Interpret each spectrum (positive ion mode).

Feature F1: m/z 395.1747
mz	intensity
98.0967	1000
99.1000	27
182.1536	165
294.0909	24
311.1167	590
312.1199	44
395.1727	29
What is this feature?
Small ions: 98.0967 C6H12N+. It comes off at 194 s.

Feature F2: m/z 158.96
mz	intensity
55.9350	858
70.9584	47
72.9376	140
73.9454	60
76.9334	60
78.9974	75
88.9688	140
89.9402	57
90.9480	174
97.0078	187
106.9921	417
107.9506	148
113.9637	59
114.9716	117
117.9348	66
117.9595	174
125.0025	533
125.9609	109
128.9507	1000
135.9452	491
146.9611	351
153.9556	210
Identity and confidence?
Reads as inorganic or metal-containing ion. Confidence 0.80. It comes off at 193 s.

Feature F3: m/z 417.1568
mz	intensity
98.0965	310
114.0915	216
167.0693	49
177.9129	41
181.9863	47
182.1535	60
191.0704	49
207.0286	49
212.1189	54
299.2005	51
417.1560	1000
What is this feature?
Small ions: 114.0915 C6H12NO+, 98.0965 C6H12N+. It comes off at 196 s.

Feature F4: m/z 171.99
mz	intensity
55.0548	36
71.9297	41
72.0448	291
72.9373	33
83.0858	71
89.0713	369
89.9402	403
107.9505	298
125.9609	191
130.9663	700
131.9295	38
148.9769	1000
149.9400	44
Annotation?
Reads as inorganic or metal-containing ion. Confidence 0.80. It comes off at 194 s.

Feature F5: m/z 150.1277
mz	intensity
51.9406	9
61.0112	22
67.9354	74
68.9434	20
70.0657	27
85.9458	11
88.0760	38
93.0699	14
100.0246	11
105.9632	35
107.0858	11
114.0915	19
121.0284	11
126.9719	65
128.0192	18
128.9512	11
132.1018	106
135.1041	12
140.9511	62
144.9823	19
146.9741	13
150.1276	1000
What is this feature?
Small ions: 107.0858 C8H11+, 93.0699 C7H9+, 70.0657 C4H8N+. It comes off at 192 s.

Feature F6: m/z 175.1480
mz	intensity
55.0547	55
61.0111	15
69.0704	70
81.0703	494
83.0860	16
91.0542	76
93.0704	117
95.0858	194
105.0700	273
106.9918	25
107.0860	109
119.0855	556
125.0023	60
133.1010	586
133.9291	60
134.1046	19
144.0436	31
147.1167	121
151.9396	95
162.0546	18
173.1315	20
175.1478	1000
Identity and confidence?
Small ions: 147.1167 C11H15+, 133.1010 C10H13+, 119.0855 C9H11+, 107.0860 C8H11+, 105.0700 C8H9+, 95.0858 C7H11+, 93.0704 C7H9+, 91.0542 C7H7+, 81.0703 C6H9+, 69.0704 C5H9+, 55.0547 C4H7+. It comes off at 195 s.

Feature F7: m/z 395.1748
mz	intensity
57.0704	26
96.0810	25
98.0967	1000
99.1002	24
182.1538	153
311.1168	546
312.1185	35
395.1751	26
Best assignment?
Small ions: 98.0967 C6H12N+. It comes off at 191 s.

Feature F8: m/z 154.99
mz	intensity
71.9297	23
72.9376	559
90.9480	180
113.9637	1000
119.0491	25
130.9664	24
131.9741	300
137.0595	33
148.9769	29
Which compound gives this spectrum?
Reads as inorganic or metal-containing ion. Confidence 0.80. It comes off at 192 s.

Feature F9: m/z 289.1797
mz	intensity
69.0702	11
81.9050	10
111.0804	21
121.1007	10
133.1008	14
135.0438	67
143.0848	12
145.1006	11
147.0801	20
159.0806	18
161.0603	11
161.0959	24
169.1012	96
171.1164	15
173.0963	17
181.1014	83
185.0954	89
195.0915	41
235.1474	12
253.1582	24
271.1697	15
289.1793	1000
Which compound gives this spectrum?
Small ions: 171.1164 C13H15+, 169.1012 C13H13+, 133.1008 C10H13+, 111.0804 C7H11O+, 69.0702 C5H9+. It comes off at 195 s.

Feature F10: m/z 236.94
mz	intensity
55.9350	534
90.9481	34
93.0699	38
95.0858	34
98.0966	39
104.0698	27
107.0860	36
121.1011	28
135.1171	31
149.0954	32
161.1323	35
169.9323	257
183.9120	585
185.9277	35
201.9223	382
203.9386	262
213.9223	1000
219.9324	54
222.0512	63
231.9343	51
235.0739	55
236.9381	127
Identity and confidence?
Reads as inorganic or metal-containing ion. Confidence 0.80. It comes off at 193 s.

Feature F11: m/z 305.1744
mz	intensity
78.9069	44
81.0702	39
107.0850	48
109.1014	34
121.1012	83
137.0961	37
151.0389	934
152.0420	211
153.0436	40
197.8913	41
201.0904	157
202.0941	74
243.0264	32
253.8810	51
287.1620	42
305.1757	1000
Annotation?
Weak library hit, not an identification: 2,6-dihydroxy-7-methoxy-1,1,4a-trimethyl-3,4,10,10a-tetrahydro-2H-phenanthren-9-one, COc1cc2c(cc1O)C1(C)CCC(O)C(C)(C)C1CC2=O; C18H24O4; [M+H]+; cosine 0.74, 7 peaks. It comes off at 193 s.

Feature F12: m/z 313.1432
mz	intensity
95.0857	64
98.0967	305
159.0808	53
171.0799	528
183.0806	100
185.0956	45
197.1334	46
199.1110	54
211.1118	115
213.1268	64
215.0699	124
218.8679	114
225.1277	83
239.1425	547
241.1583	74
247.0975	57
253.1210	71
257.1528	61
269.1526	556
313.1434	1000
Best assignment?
Small ions: 98.0967 C6H12N+, 95.0857 C7H11+. It comes off at 194 s.

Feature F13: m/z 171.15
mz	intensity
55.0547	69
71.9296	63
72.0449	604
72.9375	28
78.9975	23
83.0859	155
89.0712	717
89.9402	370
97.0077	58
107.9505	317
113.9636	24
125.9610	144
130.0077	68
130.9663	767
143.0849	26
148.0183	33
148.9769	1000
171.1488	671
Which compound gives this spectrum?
Small ions: 89.0712 C3H9N2O+, 83.0859 C6H11+, 72.0449 C3H6NO+, 55.0547 C4H7+. It comes off at 193 s.

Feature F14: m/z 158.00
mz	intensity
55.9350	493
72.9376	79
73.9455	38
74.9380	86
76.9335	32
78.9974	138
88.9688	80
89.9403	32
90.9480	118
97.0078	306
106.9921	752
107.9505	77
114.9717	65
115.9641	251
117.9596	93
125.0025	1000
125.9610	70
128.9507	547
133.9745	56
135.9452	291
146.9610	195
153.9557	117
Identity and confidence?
Reads as inorganic or metal-containing ion. Confidence 0.80. It comes off at 192 s.

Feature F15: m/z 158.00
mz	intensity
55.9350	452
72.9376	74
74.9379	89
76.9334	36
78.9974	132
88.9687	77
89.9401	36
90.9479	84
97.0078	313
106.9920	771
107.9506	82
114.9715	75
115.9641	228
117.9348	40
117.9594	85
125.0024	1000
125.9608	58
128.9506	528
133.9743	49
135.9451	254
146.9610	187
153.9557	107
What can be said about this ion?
Reads as inorganic or metal-containing ion. Confidence 0.80. It comes off at 195 s.

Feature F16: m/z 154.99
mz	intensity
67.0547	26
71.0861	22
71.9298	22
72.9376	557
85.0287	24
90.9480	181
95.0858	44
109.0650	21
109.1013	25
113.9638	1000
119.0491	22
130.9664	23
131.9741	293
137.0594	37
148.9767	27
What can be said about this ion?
Reads as inorganic or metal-containing ion. Confidence 0.80. It comes off at 196 s.

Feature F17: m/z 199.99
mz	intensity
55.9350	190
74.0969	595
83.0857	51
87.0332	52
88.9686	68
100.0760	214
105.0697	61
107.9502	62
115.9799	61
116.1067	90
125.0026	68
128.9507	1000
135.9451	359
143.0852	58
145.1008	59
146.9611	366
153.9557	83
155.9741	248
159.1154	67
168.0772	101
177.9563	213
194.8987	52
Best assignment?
Reads as iron adduct ion (FeC4H13O3Cl+). Confidence 0.94. It comes off at 191 s.

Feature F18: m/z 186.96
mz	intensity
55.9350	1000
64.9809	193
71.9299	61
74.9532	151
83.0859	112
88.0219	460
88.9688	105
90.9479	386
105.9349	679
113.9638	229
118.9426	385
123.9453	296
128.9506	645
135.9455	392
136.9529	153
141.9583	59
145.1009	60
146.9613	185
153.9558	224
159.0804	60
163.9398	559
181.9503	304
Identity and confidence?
Reads as inorganic or metal-containing ion. Confidence 0.80. It comes off at 194 s.

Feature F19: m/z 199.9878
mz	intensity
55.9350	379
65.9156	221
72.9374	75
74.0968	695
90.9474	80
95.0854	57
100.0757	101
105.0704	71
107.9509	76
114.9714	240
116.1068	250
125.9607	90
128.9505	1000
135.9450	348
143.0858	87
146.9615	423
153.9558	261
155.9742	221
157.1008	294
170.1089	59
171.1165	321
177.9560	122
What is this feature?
Reads as iron adduct ion (FeC5H8N2O3+). Confidence 0.96. It comes off at 195 s.

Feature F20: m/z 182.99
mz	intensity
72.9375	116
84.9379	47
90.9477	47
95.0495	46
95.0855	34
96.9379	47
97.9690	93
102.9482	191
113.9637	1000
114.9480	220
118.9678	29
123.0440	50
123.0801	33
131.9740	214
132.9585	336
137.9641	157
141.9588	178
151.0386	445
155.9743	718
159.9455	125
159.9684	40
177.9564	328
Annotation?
Reads as inorganic or metal-containing ion. Confidence 0.80. It comes off at 190 s.

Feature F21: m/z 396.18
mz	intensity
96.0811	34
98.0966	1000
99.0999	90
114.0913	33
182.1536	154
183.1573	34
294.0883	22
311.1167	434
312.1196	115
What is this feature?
Tentatively CC(C)CC(=O)N1CCCC(COc2cccc3c2C(N)=NS(=O)(=O)N3)C1 (C18H26N4O4S, [M+H]+). The selected precursor is its M+1 isotope peak. Confidence 0.61. It comes off at 191 s.

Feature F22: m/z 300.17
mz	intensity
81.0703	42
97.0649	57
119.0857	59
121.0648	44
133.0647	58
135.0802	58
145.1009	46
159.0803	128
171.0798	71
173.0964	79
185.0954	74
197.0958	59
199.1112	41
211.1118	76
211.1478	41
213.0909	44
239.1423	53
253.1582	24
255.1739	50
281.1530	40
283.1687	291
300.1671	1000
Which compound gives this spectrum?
Small ions: 145.1009 C11H13+, 121.0648 C8H9O+, 119.0857 C9H11+, 97.0649 C6H9O+, 81.0703 C6H9+. It comes off at 193 s.

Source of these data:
Sample origin: Euphorbiaceae
Mass spectrometer: Q-Exactive Plus
Study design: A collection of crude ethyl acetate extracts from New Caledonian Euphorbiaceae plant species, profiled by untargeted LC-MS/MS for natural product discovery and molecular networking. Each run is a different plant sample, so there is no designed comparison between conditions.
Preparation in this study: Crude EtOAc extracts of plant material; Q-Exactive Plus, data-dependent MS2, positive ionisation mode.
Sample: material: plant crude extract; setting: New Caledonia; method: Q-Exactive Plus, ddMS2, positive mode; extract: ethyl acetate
Dataset: New Caledonian Euphorbiaceae part1
